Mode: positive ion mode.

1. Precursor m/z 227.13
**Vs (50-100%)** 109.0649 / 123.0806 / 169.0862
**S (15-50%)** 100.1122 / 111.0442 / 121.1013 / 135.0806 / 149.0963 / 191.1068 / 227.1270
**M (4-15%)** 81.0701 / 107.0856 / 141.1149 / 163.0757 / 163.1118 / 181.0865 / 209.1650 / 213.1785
By mass alone: 163.1118 C11H15O+, 149.0963 C10H13O+, 121.1013 C9H13+, 107.0856 C8H11+, 100.1122 C6H14N+, 81.0701 C6H9+. No confident formula. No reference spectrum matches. Elutes at 3.9 min.

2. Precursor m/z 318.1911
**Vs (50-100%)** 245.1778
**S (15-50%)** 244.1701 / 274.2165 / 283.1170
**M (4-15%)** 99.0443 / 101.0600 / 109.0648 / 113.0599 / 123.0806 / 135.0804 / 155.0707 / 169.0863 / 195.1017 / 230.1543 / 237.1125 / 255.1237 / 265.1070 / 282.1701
By mass alone: 155.0707 C8H11O3+, 123.0806 C8H11O+, 113.0599 C6H9O2+, 109.0648 C7H9O+, 101.0600 C5H9O2+. No confident formula. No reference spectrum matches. Elutes at 3.9 min.

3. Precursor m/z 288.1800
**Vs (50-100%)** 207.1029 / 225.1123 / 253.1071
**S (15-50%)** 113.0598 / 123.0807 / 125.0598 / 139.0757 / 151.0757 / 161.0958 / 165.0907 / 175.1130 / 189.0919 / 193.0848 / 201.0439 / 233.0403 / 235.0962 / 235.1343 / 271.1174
By mass alone: 125.0598 C7H9O2+, 123.0807 C8H11O+, 113.0598 C6H9O2+. No confident formula. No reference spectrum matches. Elutes at 4.0 min.

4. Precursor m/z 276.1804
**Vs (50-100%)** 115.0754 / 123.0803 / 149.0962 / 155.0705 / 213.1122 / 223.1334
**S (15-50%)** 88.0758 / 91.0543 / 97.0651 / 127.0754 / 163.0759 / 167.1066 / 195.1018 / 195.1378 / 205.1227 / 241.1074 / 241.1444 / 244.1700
By mass alone: 127.0754 C7H11O2+, 115.0754 C6H11O2+, 97.0651 C6H9O+, 88.0758 C4H10NO+. No confident formula. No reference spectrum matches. Elutes at 4.0 min.

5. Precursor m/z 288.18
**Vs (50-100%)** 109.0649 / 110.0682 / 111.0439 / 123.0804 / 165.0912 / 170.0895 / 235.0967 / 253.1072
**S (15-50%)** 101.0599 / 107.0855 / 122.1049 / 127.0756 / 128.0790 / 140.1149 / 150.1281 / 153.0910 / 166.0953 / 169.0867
By mass alone: 169.0867 C9H13O3+, 150.1281 C10H16N+, 127.0756 C7H11O2+, 123.0804 C8H11O+, 109.0649 C7H9O+, 107.0855 C8H11+, 101.0599 C5H9O2+. No confident formula. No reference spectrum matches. Elutes at 3.9 min.

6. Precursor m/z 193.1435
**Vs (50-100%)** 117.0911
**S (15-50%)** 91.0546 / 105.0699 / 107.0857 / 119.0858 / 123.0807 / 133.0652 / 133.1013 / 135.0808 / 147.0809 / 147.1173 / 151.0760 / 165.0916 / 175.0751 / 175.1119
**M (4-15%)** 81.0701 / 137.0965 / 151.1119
By mass alone: 117.0911 C6H13O2+. No confident formula. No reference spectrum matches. Elutes at 3.5 min.

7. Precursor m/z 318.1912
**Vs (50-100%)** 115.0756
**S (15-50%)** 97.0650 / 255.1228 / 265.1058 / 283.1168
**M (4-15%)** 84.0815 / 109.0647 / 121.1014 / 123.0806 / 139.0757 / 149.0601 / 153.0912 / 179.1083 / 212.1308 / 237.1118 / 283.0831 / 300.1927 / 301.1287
By mass alone: 123.0806 C8H11O+, 121.1014 C9H13+, 115.0756 C6H11O2+, 97.0650 C6H9O+, 84.0815 C5H10N+. No confident formula. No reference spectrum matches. Elutes at 3.6 min.

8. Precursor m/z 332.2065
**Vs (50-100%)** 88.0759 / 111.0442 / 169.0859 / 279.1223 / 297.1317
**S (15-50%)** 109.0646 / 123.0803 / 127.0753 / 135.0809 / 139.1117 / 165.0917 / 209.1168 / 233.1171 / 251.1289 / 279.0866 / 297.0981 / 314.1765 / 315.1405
By mass alone: 139.1117 C9H15O+, 135.0809 C9H11O+, 127.0753 C7H11O2+, 111.0442 C6H7O2+, 88.0759 C4H10NO+. No confident formula. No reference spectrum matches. Elutes at 3.8 min.

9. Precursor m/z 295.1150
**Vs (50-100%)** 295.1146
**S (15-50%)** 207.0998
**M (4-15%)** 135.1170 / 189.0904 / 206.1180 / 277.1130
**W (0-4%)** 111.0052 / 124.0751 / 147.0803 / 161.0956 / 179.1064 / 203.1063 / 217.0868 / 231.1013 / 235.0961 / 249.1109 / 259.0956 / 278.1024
By mass alone: 135.1170 C10H15+. No confident formula. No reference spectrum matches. Elutes at 3.8 min.

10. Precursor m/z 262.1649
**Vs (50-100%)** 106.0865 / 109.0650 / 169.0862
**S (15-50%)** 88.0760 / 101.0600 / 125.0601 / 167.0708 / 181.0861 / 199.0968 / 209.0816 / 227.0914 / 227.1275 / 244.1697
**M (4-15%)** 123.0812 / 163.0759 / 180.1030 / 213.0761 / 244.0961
By mass alone: 106.0865 C4H12NO2+, 101.0600 C5H9O2+, 88.0760 C4H10NO+. No confident formula. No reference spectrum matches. Elutes at 3.8 min.

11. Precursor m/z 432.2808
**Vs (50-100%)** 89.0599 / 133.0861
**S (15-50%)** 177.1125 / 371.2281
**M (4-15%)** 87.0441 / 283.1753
By mass alone: 133.0861 C6H13O3+, 89.0599 C4H9O2+, 87.0441 C4H7O2+. No confident formula. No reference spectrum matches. Elutes at 3.6 min.

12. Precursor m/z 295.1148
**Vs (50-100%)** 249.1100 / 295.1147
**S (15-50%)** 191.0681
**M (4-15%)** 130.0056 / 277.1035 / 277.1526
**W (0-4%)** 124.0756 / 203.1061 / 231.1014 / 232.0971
No confident formula. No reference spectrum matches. Elutes at 4.1 min.

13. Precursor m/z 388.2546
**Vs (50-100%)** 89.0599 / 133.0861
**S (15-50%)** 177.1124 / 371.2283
By mass alone: 133.0861 C6H13O3+, 89.0599 C4H9O2+. No confident formula. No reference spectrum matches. Elutes at 3.6 min.

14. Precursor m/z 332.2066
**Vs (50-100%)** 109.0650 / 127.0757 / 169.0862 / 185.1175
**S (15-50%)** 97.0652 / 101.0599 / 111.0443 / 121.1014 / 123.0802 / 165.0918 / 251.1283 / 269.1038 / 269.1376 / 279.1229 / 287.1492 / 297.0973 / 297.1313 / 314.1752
By mass alone: 127.0757 C7H11O2+, 121.1014 C9H13+, 111.0443 C6H7O2+, 109.0650 C7H9O+, 101.0599 C5H9O2+, 97.0652 C6H9O+. No confident formula. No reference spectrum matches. Elutes at 3.9 min.

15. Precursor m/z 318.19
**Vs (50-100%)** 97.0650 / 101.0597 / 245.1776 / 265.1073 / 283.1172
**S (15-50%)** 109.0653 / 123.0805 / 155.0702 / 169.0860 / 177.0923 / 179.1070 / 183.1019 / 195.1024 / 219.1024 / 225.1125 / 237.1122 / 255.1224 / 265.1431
By mass alone: 155.0702 C8H11O3+, 123.0805 C8H11O+, 109.0653 C7H9O+, 101.0597 C5H9O2+, 97.0650 C6H9O+. No confident formula. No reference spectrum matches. Elutes at 4.0 min.

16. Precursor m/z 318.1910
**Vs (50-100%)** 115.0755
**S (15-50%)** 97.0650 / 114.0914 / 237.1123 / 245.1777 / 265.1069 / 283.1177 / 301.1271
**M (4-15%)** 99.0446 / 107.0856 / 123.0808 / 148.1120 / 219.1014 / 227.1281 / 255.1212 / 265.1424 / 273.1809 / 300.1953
By mass alone: 123.0808 C8H11O+, 115.0755 C6H11O2+, 114.0914 C6H12NO+, 107.0856 C8H11+, 99.0446 C5H7O2+, 97.0650 C6H9O+. No confident formula. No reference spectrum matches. Elutes at 3.8 min.

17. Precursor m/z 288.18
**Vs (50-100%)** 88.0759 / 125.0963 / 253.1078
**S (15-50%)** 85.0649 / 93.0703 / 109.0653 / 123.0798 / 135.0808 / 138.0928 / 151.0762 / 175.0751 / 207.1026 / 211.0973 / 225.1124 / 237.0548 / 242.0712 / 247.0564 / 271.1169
By mass alone: 125.0963 C8H13O+, 109.0653 C7H9O+, 93.0703 C7H9+, 88.0759 C4H10NO+, 85.0649 C5H9O+. No confident formula. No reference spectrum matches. Elutes at 3.6 min.

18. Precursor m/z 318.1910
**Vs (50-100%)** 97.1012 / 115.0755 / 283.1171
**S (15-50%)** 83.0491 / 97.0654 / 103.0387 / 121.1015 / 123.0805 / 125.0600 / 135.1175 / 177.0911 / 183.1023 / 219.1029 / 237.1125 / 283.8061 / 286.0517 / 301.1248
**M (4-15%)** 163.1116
By mass alone: 135.1175 C10H15+, 125.0600 C7H9O2+, 123.0805 C8H11O+, 121.1015 C9H13+, 115.0755 C6H11O2+, 103.0387 C4H7O3+, 97.1012 C7H13+, 97.0654 C6H9O+, 83.0491 C5H7O+. No confident formula. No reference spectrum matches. Elutes at 3.5 min.

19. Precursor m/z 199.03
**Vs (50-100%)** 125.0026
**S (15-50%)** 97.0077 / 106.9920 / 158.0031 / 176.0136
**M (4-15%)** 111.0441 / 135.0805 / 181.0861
No confident formula. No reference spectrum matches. Elutes at 3.6 min.

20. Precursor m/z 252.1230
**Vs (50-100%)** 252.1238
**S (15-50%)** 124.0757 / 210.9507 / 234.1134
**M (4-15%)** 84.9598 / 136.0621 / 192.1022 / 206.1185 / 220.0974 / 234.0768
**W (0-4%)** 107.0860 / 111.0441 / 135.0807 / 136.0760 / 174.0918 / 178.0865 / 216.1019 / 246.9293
By mass alone: 136.0760 C8H10NO+, 136.0621 C5H6N5+, 135.0807 C9H11O+, 124.0757 C7H10NO+, 111.0441 C6H7O2+, 107.0860 C8H11+. No confident formula. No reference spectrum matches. Elutes at 4.1 min.

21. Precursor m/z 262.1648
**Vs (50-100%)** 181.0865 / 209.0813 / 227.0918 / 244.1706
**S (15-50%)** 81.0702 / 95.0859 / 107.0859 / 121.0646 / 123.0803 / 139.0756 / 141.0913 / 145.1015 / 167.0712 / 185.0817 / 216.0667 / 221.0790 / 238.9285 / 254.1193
By mass alone: 141.0913 C8H13O2+, 95.0859 C7H11+, 81.0702 C6H9+. No confident formula. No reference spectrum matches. Elutes at 3.6 min.

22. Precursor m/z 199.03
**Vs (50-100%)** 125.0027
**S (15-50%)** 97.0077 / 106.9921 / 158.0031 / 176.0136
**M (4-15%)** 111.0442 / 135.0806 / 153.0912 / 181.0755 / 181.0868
No confident formula. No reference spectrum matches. Elutes at 3.8 min.

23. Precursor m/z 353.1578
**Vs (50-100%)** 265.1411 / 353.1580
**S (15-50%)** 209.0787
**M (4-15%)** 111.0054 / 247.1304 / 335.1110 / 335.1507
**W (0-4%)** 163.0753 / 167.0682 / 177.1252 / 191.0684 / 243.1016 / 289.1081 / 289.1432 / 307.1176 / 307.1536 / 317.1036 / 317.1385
No confident formula. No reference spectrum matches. Elutes at 4.1 min.

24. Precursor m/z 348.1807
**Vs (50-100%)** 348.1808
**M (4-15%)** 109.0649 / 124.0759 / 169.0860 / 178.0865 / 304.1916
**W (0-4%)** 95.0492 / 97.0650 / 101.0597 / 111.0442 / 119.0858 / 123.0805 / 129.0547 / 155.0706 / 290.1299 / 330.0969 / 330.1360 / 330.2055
By mass alone: 155.0706 C8H11O3+, 129.0547 C6H9O3+, 124.0759 C7H10NO+, 123.0805 C8H11O+, 119.0858 C9H11+, 111.0442 C6H7O2+, 109.0649 C7H9O+, 101.0597 C5H9O2+, 97.0650 C6H9O+, 95.0492 C6H7O+. No confident formula. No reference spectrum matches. Elutes at 3.8 min.

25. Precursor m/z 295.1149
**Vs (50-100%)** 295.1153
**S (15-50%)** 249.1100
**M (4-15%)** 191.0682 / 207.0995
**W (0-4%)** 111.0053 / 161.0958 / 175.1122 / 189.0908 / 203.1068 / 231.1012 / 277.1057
No confident formula. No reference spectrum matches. Elutes at 4.2 min.

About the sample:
Instrument: Q-Exactive
Run type: medium control
Extract: unfiltered
Material: culture dissolved organic matter
Data set: Pseudonitzschia Metabolomes
